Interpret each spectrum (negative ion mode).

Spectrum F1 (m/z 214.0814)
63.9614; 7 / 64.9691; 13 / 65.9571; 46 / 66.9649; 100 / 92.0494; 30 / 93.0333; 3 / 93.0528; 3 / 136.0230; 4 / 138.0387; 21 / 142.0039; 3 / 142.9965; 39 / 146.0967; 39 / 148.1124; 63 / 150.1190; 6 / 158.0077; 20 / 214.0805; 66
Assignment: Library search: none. No formula scored well. The spectrum may be mixed. Retention 898 s. Energy setting: 35.

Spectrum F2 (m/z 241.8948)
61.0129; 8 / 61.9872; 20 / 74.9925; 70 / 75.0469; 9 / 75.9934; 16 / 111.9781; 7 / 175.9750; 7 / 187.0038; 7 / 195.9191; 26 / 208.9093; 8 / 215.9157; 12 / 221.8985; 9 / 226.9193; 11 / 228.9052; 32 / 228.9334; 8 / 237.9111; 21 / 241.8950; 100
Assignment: Likely inorganic or metal-containing ion. Estimated probability 0.80. Retention 968 s. Energy setting: 35.

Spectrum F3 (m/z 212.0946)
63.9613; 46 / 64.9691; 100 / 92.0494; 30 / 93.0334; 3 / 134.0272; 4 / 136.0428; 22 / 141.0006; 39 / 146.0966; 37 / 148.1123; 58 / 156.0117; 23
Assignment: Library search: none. No formula scored well. Small ions: 148.1123 C10H14N-, 146.0966 C10H12N-, 92.0494 C6H6N-. The spectrum may be mixed. Retention 898 s. Energy setting: 35.

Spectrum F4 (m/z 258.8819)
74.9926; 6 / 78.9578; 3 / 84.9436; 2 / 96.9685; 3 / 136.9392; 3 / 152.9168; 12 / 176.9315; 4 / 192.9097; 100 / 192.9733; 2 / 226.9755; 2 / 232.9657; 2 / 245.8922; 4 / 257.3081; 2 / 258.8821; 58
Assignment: Likely inorganic or metal-containing ion. Estimated probability 0.80. Retention 917 s. Energy setting: 35.

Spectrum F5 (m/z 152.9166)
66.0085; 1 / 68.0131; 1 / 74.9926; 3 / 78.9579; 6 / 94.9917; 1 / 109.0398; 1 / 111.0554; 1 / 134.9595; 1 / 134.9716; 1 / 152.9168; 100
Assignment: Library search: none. No formula scored well. Retention 975 s. Energy setting: 35.

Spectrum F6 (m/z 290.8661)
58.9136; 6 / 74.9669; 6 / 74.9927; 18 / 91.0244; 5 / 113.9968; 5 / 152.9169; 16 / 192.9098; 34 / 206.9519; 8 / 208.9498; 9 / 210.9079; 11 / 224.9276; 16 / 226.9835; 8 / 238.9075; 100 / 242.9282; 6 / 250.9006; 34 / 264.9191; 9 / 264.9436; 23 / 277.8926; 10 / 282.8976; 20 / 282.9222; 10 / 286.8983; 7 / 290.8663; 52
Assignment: Likely inorganic or metal-containing ion. Estimated probability 0.80. Retention 965 s. Energy setting: 35.

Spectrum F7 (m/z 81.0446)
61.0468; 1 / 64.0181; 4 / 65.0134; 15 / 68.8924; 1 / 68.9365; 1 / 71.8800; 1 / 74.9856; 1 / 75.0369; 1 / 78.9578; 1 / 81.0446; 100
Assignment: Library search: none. No formula scored well. Neutral losses: NH3 to 64.0181. Small ions: 64.0181 C4H2N-. Retention 980 s. Energy setting: 35.

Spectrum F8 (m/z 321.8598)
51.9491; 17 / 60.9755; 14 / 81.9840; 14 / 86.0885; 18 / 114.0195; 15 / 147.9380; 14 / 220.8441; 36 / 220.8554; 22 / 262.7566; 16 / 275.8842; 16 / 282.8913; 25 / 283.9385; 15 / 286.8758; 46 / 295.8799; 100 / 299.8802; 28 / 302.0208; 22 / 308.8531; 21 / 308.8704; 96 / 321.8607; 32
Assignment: Likely inorganic or metal-containing ion. Estimated probability 0.65. Retention 942 s. Energy setting: 35.

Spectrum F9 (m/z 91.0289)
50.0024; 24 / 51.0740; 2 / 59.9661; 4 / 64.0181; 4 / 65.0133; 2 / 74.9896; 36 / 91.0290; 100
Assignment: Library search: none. No formula scored well. Small ions: 64.0181 C4H2N-. The spectrum may be mixed. Retention 975 s. Energy setting: 35.

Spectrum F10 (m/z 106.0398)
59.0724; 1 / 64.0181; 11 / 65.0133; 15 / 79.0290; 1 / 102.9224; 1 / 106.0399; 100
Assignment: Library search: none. No formula scored well. Small ions: 79.0290 C4H3N2-, 64.0181 C4H2N-. Retention 929 s. Energy setting: 35.

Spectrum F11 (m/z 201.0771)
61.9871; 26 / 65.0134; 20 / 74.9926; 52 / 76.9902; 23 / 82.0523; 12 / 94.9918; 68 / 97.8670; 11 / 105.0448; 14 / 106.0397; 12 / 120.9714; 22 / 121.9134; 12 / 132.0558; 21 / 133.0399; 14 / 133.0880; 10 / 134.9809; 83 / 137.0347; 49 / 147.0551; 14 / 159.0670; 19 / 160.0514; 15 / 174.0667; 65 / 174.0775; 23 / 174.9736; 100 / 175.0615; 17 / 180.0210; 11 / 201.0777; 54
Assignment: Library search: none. No formula scored well. Small ions: 132.0558 C7H6N3-, 106.0397 C5H4N3-, 105.0448 C6H5N2-. Retention 967 s. Energy setting: 35.

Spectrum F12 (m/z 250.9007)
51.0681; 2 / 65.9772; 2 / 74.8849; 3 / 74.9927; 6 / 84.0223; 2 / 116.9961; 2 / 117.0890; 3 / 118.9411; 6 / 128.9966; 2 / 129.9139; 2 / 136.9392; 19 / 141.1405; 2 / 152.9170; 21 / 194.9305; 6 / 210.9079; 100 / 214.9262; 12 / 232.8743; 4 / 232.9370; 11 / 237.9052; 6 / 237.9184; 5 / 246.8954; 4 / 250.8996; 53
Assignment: Likely inorganic or metal-containing ion. Estimated probability 0.80. Retention 919 s. Energy setting: 35.

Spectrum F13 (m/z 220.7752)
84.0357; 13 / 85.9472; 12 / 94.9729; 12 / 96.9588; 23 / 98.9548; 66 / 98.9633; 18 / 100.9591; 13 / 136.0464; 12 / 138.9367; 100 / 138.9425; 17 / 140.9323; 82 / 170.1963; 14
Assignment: Likely inorganic or metal-containing ion. Estimated probability 0.65. Retention 886 s. Energy setting: 35.

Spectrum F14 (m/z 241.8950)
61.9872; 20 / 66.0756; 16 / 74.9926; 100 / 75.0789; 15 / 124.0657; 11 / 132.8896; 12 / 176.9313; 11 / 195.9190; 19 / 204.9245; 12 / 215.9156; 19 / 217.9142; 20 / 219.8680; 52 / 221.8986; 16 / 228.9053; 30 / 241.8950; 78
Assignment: Likely inorganic or metal-containing ion. Estimated probability 0.65. Retention 934 s. Energy setting: 35.

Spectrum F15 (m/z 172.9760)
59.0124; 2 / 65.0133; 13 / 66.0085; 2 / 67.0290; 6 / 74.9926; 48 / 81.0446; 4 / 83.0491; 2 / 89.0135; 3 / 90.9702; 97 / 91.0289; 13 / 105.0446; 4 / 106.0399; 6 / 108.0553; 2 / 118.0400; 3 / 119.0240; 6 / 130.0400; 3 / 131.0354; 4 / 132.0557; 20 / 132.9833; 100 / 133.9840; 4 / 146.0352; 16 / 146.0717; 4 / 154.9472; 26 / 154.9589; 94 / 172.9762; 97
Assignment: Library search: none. No formula scored well. The spectrum may be mixed. Retention 950 s. Energy setting: 35.

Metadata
MS platform: Q Exactive
Sample metadata: dose: 90 nM; time: 6 hours; latitude and longitude as deposited: 48.15 N, 123.01 W; setting: Puget Sound seawater, 8 m depth, summer; material: marine particulate matter on filter; treatment: 13C7,15N-labelled homarine; method: HILIC negative mode DDA
Project: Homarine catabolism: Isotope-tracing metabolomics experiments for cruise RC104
